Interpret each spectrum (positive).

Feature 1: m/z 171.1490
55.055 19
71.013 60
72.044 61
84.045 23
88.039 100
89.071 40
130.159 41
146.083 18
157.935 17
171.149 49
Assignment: Composition C9H19N2O+; not identified further. A better scan would help confirm this. Much of the strong signal is not assigned to this ion. Eluted at 1844 s. Collision energy 53.

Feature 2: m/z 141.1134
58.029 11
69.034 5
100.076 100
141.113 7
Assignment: Tentative composition C6H13N4+. Eluted at 1845 s. Collision energy 53.

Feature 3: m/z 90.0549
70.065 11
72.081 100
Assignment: Composition C3H8NO2+; not identified further. Much of the strong signal is not assigned to this ion. The spectrum may be mixed. Eluted at 1847 s. Collision energy 53.

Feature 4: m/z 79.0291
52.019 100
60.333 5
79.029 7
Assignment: Composition C4H3N2+; not identified further. A better scan would help confirm this. Eluted at 1847 s. Collision energy 53.
Peak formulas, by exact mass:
- 52.019: C3H2N+
- 79.029: C4H3N2+ precursor
Structure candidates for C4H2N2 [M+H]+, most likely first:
- 0.10 fumaronitrile, N#CC=CC#N
- 0.90 something else

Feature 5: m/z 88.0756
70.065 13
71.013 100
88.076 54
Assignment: C4H10NO+; most likely C4H9NO as [M+H]+. No structure assigned. Much of the strong signal is not assigned to this ion. The spectrum may be mixed. Eluted at 1848 s. Collision energy 53.

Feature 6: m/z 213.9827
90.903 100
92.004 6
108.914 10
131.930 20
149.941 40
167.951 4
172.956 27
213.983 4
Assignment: Likely inorganic or metal-containing ion. Eluted at 1848 s. Collision energy 53.

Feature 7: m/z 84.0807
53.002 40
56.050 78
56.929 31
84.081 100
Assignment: C5H10N+; most likely C5H9N as [M+H]+. No structure assigned. The spectrum may be mixed. Eluted at 1850 s. Collision energy 53.
Peak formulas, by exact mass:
- 56.050: C3H6N+
- 84.081: C5H10N+ precursor
Structure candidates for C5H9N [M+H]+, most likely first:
- 0.33 Pentanenitrile, CCCCC#N
- 0.03 2-Methylbutyronitrile, CCC(C)C#N
- 0.64 something else

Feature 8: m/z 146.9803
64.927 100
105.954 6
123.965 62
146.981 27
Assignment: Likely inorganic or metal-containing ion. Eluted at 1851 s. Collision energy 53.

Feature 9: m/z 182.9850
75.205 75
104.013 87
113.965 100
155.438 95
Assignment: Likely inorganic or metal-containing ion. A better scan would help confirm this. Eluted at 1851 s. Collision energy 53.

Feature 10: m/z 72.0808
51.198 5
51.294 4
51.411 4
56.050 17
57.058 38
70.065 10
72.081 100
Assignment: Composition C4H10N+; not identified further. Eluted at 1851 s. Collision energy 53.
Peak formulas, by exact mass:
- 56.050: C3H6N+
- 72.081: C4H10N+ precursor

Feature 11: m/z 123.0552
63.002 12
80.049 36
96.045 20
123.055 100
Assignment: C6H7N2O+; most likely C6H6N2O as [M+H]+. No structure assigned. Eluted at 1851 s. Collision energy 53.
Peak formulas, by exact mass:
- 80.049: C5H6N+
- 96.045: C5H6NO+
- 123.055: C6H7N2O+ precursor
Structure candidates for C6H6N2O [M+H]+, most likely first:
- 0.48 Nicotinamide, NC(=O)c1cccnc1
- 0.20 Isonicotinamide, NC(=O)c1ccncc1
- 0.32 something else

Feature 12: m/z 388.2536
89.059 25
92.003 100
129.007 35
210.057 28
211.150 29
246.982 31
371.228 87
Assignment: Tentative composition C16H38NO9+. A better scan would help confirm this. Eluted at 1851 s. Collision energy 53.

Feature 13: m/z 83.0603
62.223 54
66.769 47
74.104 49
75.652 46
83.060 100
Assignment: Composition C4H7N2+; not identified further. A better scan would help confirm this. Much of the strong signal is not assigned to this ion. Eluted at 1854 s. Collision energy 53.

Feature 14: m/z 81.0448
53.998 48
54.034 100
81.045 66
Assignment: C4H5N2+; most likely C4H4N2 as [M+H]+. No structure assigned. Eluted at 1854 s. Collision energy 53.
Peak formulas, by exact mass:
- 54.034: C3H4N+
- 81.045: C4H5N2+ precursor
Structure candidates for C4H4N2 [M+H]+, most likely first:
- 0.29 Pyrimidine, c1cncnc1
- 0.07 Pyridazine, c1ccnnc1
- 0.07 Pyrazine, c1cnccn1
- 0.57 something else

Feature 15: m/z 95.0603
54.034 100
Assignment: Composition C5H7N2+; not identified further. Eluted at 1854 s. Collision energy 53.
Peak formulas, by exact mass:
- 54.034: C3H4N+

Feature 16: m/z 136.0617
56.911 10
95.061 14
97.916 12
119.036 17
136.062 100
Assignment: Tentative composition C5H6N5+. Eluted at 1854 s. Collision energy 53.

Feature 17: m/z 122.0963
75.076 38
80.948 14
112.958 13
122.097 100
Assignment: Tentative composition C8H12N+. The spectrum may be mixed. Eluted at 1854 s. Collision energy 53.

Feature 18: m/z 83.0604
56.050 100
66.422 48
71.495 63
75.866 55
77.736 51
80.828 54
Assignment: Composition C4H7N2+; not identified further. A better scan would help confirm this. Much of the strong signal is not assigned to this ion. Eluted at 1857 s. Collision energy 53.

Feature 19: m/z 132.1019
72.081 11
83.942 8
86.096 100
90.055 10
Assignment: C6H14NO2+; most likely C6H13NO2 as [M+H]+. No structure assigned. Eluted at 1857 s. Collision energy 53.
Peak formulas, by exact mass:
- 72.081: C4H10N+
- 86.096: C5H12N+
- 90.055: C3H8NO2+
Structure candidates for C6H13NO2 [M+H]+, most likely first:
- 0.17 Isoleucine, CCC(C)C(N)C(=O)O
- 0.04 Leucine, CC(C)CC(N)C(=O)O
- 0.79 something else

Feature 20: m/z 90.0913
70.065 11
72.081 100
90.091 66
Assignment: Likely Dimethylethanolamine, CN(C)CCO (C4H11NO, [M+H]+). Eluted at 1857 s. Collision energy 53.
Peak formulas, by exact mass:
- 72.081: C4H10N+
- 90.091: C4H12NO+ precursor
Structure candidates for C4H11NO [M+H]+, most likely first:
- 0.77 Dimethylethanolamine, CN(C)CCO
- 0.23 something else

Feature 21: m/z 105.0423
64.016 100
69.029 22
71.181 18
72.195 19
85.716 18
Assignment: Composition C4H6N2Na+; not identified further. This ion alone may not settle the call. Eluted at 1857 s. Collision energy 53.
Peak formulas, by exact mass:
- 64.016: C2H3NNa+

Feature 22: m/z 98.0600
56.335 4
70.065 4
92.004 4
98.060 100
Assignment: Composition C5H8NO+; not identified further. A better scan would help confirm this. Eluted at 1857 s. Collision energy 53.

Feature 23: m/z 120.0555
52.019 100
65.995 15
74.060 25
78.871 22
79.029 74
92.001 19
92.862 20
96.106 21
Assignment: Composition C6H6N3+; not identified further. A better scan would help confirm this. Eluted at 1857 s. Collision energy 53.
Peak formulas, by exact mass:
- 52.019: C3H2N+
- 79.029: C4H3N2+

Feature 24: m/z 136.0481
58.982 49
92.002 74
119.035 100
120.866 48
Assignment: Composition C4H7N3NaO+; not identified further. This ion alone may not settle the call. The spectrum may be mixed. Eluted at 1857 s. Collision energy 53.

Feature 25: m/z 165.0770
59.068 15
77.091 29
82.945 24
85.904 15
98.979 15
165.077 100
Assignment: Composition C7H9N4O+; not identified further. A better scan would help confirm this. Eluted at 1858 s. Collision energy 53.

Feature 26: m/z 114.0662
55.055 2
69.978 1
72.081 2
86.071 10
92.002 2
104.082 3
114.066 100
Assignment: [M+H]+ of C4H7N3O; a weak lead is Creatinine, CN1CC(=O)NC1=N or something close to it. Eluted at 1860 s. Collision energy 53.
Peak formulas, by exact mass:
- 86.071: C3H8N3+
- 114.066: C4H8N3O+ precursor
Structure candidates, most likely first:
- 0.32 Creatinine, CN1CC(=O)NC1=N as [M+H]+
- 0.06 Creatine, CN(CC(=O)O)C(=N)N as [M+H-H2O]+
- 0.62 something else

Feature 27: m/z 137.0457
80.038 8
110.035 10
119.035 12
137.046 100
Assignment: [M+H]+ of C5H4N4O; a weak lead is Allopurinol, Oc1ncnc2n[nH]cc12 or something close to it. Eluted at 1860 s. Collision energy 53.
Peak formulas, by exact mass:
- 110.035: C4H4N3O+
- 119.035: C5H3N4+
- 137.046: C5H5N4O+ precursor
Structure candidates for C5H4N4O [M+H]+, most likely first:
- 0.48 Allopurinol, Oc1ncnc2n[nH]cc12
- 0.05 9-hydroxypurine, On1cnc2cncnc21
- 0.04 N'-[4-(oxomethylidene)pyrazol-3-yl]methanimidamide, NC=NC1=NN=CC1=C=O
- 0.43 something else

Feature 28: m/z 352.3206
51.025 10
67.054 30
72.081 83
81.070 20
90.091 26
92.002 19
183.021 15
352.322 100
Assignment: [M+H]+ of C22H41NO2; a weak lead is 2-(dimethylamino)ethyl (9Z,12Z)-octadeca-9,12-dienoate, CCCCCC=CCC=CCCCCCCCC(=O)OCCN(C)C or something close to it. Eluted at 1861 s. Collision energy 53.
Peak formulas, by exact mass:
- 67.054: C5H7+
- 72.081: C4H10N+
- 81.070: C6H9+
- 90.091: C4H12NO+
- 352.322: C22H42NO2+ precursor
Structure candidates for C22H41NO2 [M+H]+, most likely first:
- 0.52 2-(dimethylamino)ethyl (9Z,12Z)-octadeca-9,12-dienoate, CCCCCC=CCC=CCCCCCCCC(=O)OCCN(C)C
- 0.05 N-(1-hydroxybutan-2-yl)octadeca-9,12-dienamide, CCCCCC=CCC=CCCCCCCCC(=O)NC(CC)CO
- 0.43 something else

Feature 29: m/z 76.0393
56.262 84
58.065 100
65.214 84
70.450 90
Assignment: Composition C2H6NO2+; not identified further. A better scan would help confirm this. Much of the strong signal is not assigned to this ion. Eluted at 1861 s. Collision energy 53.

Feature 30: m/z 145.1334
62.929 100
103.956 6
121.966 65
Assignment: Composition C7H17N2O+; not identified further. This ion alone may not settle the call. Much of the strong signal is not assigned to this ion. The spectrum may be mixed. Eluted at 1861 s. Collision energy 53.

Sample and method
Mass spectrometer: Thermo Q Exactive Orbitrap
Run type: pooled QC
This injection: material: Duodenum; chromatography: HILIC; Merck SeQuant ZIC-HILIC (150 x 2.1 mm, 5 µm); treatment group: Quality Control; sample source: Quality Control
Project: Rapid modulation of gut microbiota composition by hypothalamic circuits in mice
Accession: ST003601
